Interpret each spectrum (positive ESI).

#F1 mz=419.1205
[67.018, 100] [C4H3O+], [67.040, 9], [67.063, 4],
[221.044, 25] [C11H9O5+], [221.242, 40], [222.049, 20] [C9H11NaO5+•],
[227.057, 21] [C14H8N2Na+], [264.097, 12] [C15H15NNaO2+], [291.109, 11] [C16H16N2NaO2+],
[292.113, 57], [292.148, 6], [401.142, 3]
Result: Likely formula C21H20N2O6 ([M+Na]+, ion C21H20N2NaO6+). This ion alone may not settle the call. Retention time: 8.2 min.

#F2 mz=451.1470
[165.017, 4], [203.056, 3], [204.062, 2],
[240.010, 2], [244.062, 2], [291.110, 5] [C16H16N2NaO2+],
[309.121, 100], [310.124, 3], [351.131, 5],
[404.133, 7], [419.121, 38] [C21H20N2NaO6+ loss of CH4O], [451.149, 28] [C22H24N2NaO7+ (precursor)]
Result: Best ion formula, uncertain: C22H24N2NaO7+. Retention time: 8.4 min.

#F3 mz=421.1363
[80.048, 4], [147.080, 3], [190.047, 9] [C8H9NNaO3+],
[194.058, 3], [197.044, 10] [C9H9O5+], [200.070, 9] [C12H10NO2+],
[203.054, 5] [C8H11O6+], [204.063, 30] [C9H11NNaO3+], [204.143, 2],
[205.072, 2], [208.070, 10], [222.052, 11] [C12H9NNaO2+],
[223.058, 4], [229.070, 5] [C10H13O6+], [244.129, 3],
[252.098, 5] [C14H15NNaO2+], [293.124, 13] [C16H18N2NaO2+], [337.113, 7] [C17H18N2NaO4+ loss of C4H4O2],
[347.113, 4], [357.116, 3], [376.140, 8],
[377.145, 3], [387.128, 5], [387.881, 3],
[388.138, 62], [403.125, 12] [C21H20N2NaO5+ loss of H2O], [404.133, 100] [C21H21N2NaO5+•],
[405.723, 2], [421.137, 34] [C21H22N2NaO6+ (precursor)]
Result: Likely formula C21H22N2O6 ([M+Na]+, ion C21H22N2NaO6+). This scan alone may not settle the call. Retention time: 8.3 min.
Ranked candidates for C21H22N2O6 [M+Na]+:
0.11 COc1ccc2c(c1)N(O)C(=O)C21CC2N=C(C(C)=CC(=O)O)C3CC1OCC23 (in silico)
0.07 COc1cc(OC)c2c(c1)C13CC4C(COC1=N2)C1CC3[N+]4([O-])CC1=CC(=O)O (in silico)
0.82 other

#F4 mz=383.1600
[43.017, 18] [C2H3O+], [43.055, 14] [C3H7+], [70.064, 22] [C4H8N+],
[85.028, 19] [C4H5O2+], [97.029, 17] [C5H5O2+], [114.044, 14],
[115.054, 13] [C9H7+], [130.064, 38] [C9H8N+], [148.076, 46] [C9H10NO+],
[158.094, 20], [159.067, 19] [C10H9NO+•], [169.087, 41] [C12H11N+•],
[170.059, 18] [C11H8NO+], [173.083, 66] [C11H11NO+•], [174.092, 100] [C11H12NO+],
[174.126, 12] [C12H16N+], [176.070, 19] [C10H10NO2+], [181.098, 12],
[184.075, 17] [C12H10NO+], [184.111, 22] [C13H14N+], [186.127, 19] [C13H16N+],
[187.098, 13] [C12H13NO+•], [188.068, 14], [200.107, 24] [C13H14NO+],
[210.091, 18] [C14H12NO+], [214.120, 23], [215.131, 37] [C14H17NO+•],
[221.105, 13] [C12H15NO3+•], [226.121, 12] [C15H16NO+], [231.105, 12] [C17H13N+•],
[239.092, 15] [C12H15O5+], [281.094, 14], [285.062, 14] [C15H11NO5+•],
[294.136, 20] [C18H18N2O2+•], [295.110, 19], [337.149, 16]
Result: Likely formula C21H22N2O5 ([M+H]+, ion C21H23N2O5+). Retention time: 8.2 min.
Ranked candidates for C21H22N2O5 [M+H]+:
0.15 COc1ccc2[nH]cc(CCN=Cc3ccc(OC)c(OC)c3C(=O)O)c2c1
0.85 other

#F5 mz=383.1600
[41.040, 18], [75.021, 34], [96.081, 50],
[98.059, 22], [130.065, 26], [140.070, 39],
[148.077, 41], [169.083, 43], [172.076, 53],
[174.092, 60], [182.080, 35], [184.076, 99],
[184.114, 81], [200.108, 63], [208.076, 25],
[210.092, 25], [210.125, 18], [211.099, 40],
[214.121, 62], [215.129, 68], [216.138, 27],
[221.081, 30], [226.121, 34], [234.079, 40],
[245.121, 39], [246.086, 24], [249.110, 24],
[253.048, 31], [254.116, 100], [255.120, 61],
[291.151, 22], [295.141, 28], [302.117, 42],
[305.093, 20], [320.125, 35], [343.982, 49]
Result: By mass alone: 130.065 C9H8N+, 96.081 C6H10N+. Retention time: 8.3 min.

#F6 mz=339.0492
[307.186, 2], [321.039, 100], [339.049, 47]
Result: Likely formula C18H10O7 ([M+H]+, ion C18H11O7+). This scan alone may not settle the call. Retention time: 8.4 min.

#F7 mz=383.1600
[172.109, 9], [182.083, 6], [227.124, 5],
[299.054, 8], [301.773, 2], [323.140, 4] [C19H19N2O3+ loss of C2H4O2],
[339.025, 6], [355.164, 79] [C20H23N2O4+ loss of CO], [356.172, 3],
[365.148, 15] [C21H21N2O4+ loss of H2O], [383.160, 100] [C21H23N2O5+ (precursor)]
Result: Likely formula C21H22N2O5 ([M+H]+, ion C21H23N2O5+). This scan alone may not settle the call. Retention time: 8.3 min.
Ranked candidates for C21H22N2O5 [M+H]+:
0.29 3-hydroxysperadine A, CC(O)=C1C(=O)C2C3C(Cc4cccc5c4C3(O)C(=O)N5C)C(C)(C)N2C1=O
0.71 other

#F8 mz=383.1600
[167.068, 3], [182.080, 4] [C9H12NO3+], [184.112, 3],
[215.128, 2], [216.137, 4] [C14H18NO+], [337.154, 5] [C20H21N2O3+ loss of CH2O2],
[355.165, 75] [C20H23N2O4+ loss of CO], [356.170, 2], [365.063, 2],
[365.150, 10] [C21H21N2O4+ loss of H2O], [383.160, 100] [C21H23N2O5+ (precursor)]
Result: Likely formula C21H22N2O5 ([M+H]+, ion C21H23N2O5+). This scan alone may not settle the call. Retention time: 8.2 min.
Ranked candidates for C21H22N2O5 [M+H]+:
0.29 3-hydroxysperadine A, CC(O)=C1C(=O)C2C3C(Cc4cccc5c4C3(O)C(=O)N5C)C(C)(C)N2C1=O
0.71 other

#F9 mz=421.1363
[68.996, 54] [CH2NaO2+], [80.047, 94] [C3H7NNa+], [174.089, 47] [C9H13NNaO+],
[190.046, 71] [C8H9NNaO3+], [190.093, 4], [196.111, 44] [C14H14N+],
[197.773, 11], [198.244, 7], [199.039, 63] [C12H7O3+],
[203.056, 20] [C12H8N2Na+], [204.063, 77] [C9H11NNaO3+], [226.085, 100],
[226.141, 5], [268.315, 18], [269.096, 7] [C20H13O+],
[283.059, 14], [361.118, 75] [C21H17N2O4+ loss of H5NaO2], [379.045, 15],
[403.124, 44] [C21H20N2NaO5+ loss of H2O]
Result: Likely formula C21H22N2O6 ([M+Na]+, ion C21H22N2NaO6+). This scan alone may not settle the call. Retention time: 8.3 min.
Ranked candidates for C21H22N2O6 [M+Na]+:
0.11 COc1ccc2c(c1)N(O)C(=O)C21CC2N=C(C(C)=CC(=O)O)C3CC1OCC23 (in silico)
0.07 COc1cc(OC)c2c(c1)C13CC4C(COC1=N2)C1CC3[N+]4([O-])CC1=CC(=O)O (in silico)
0.82 other

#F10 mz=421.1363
[129.070, 9] [C10H9+], [148.009, 21], [172.074, 44] [C11H10NO+],
[174.089, 18] [C9H13NNaO+], [182.094, 17] [C11H13NNa+], [184.071, 4],
[190.046, 46] [C8H9NNaO3+], [190.827, 6], [197.044, 37] [C9H9O5+],
[198.055, 4] [C12H8NO2+], [200.071, 100] [C12H10NO2+], [200.146, 2],
[201.246, 7], [204.065, 48] [C11H10NO3+], [204.109, 2],
[205.067, 18], [226.123, 11] [C15H16NO+], [241.108, 37],
[272.069, 24], [273.040, 36], [276.062, 10] [C15H11NNaO3+],
[309.035, 12] [C15H10NaO6+], [327.122, 5] [C19H19O5+ loss of C2H3N2NaO], [347.108, 18],
[349.142, 4] [C20H22NaO4+ loss of CN2O2], [357.115, 9], [358.097, 11],
[364.244, 8], [388.141, 47], [389.112, 16] [C20H18N2NaO5+ loss of CH4O],
[403.129, 14]
Result: Likely formula C21H22N2O6 ([M+Na]+, ion C21H22N2NaO6+). This scan alone may not settle the call. Retention time: 8.3 min.
Ranked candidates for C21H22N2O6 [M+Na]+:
0.11 COc1ccc2c(c1)N(O)C(=O)C21CC2N=C(C(C)=CC(=O)O)C3CC1OCC23 (in silico)
0.07 COc1cc(OC)c2c(c1)C13CC4C(COC1=N2)C1CC3[N+]4([O-])CC1=CC(=O)O (in silico)
0.82 other

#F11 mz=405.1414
[162.013, 34], [182.995, 62], [184.897, 10],
[204.063, 100] [C9H11NNaO3+], [231.117, 60] [C18H15+], [239.142, 76],
[245.230, 18], [299.972, 26], [323.059, 16],
[331.755, 11], [359.137, 33] [C20H20N2NaO3+ loss of CH2O2], [375.193, 28]
Result: Likely formula C21H22N2O5 ([M+Na]+, ion C21H22N2NaO5+). This ion alone may not settle the call. Retention time: 8.3 min.

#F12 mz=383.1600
[182.080, 6] [C9H12NO3+], [184.073, 2], [216.140, 2],
[252.134, 2], [271.142, 2], [337.155, 9] [C20H21N2O3+ loss of CH2O2],
[355.165, 67] [C20H23N2O4+ loss of CO], [356.163, 2], [356.197, 1],
[365.150, 7] [C21H21N2O4+ loss of H2O], [383.160, 100] [C21H23N2O5+ (precursor)]
Result: Likely formula C21H22N2O5 ([M+H]+, ion C21H23N2O5+). This scan alone may not settle the call. Retention time: 8.1 min.
Ranked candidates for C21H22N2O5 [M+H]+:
0.29 3-hydroxysperadine A, CC(O)=C1C(=O)C2C3C(Cc4cccc5c4C3(O)C(=O)N5C)C(C)(C)N2C1=O
0.71 other

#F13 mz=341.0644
[44.048, 3], [151.004, 2], [155.085, 3],
[172.016, 3], [174.029, 5], [195.041, 5],
[215.031, 4], [250.895, 5], [262.013, 3],
[264.041, 3], [267.063, 5] [C16H11O4+ loss of C2H2O3], [269.040, 5],
[270.054, 12], [271.055, 4], [284.031, 5],
[285.039, 5] [C15H9O6+ loss of C3H4O], [295.056, 5], [297.039, 100] [C16H9O6+ loss of C2H4O],
[298.047, 9], [323.054, 7] [C18H11O6+ loss of H2O], [325.033, 10] [C17H9O7+ loss of CH4],
[326.042, 42] [C17H10O7+•], [327.098, 4]
Result: Likely formula C18H12O7 ([M+H]+, ion C18H13O7+). Retention time: 8.3 min.

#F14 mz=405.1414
[87.044, 56] [C4H7O2+], [216.142, 11], [240.100, 49],
[269.045, 71] [C15H9O5+], [299.097, 100], [299.131, 16],
[377.700, 10], [387.134, 27], [405.142, 72] [C21H22N2NaO5+ (precursor)]
Result: Likely formula C21H22N2O5 ([M+Na]+, ion C21H22N2NaO5+). This ion alone may not settle the call. Retention time: 8.2 min.

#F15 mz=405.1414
[195.244, 1], [202.043, 2], [204.073, 2],
[204.225, 1], [206.061, 1], [224.067, 3] [C12H11NNaO2+],
[250.070, 1] [C12H12NO5+], [297.074, 15], [362.281, 1],
[377.145, 7] [C20H22N2NaO4+ loss of CO], [377.184, 1], [387.132, 15] [C21H20N2NaO4+ loss of H2O],
[387.907, 1], [405.142, 100] [C21H22N2NaO5+ (precursor)]
Result: Best ion formula, uncertain: C21H22N2NaO5+. Retention time: 8.4 min.

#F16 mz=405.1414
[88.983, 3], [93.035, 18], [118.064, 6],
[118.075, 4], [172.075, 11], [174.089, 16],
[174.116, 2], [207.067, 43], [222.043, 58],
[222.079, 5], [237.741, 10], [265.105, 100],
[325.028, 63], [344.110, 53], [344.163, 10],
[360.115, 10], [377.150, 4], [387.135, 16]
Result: Composition C21H22N2NaO5+; not identified further. This ion alone may not settle the call. Retention time: 8.2 min.

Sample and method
Organism: Aspergillus section Flavi
Instrument: Agilent Quadrupole Time-of-Flight LC/MS
Medium: Czapek yeast agar (CYA)
Material: agar culture plugs
Time: 7 days
Extract: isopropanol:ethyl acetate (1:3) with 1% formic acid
Dataset: Chemodiversity in Aspergillus section Flavi
Accession: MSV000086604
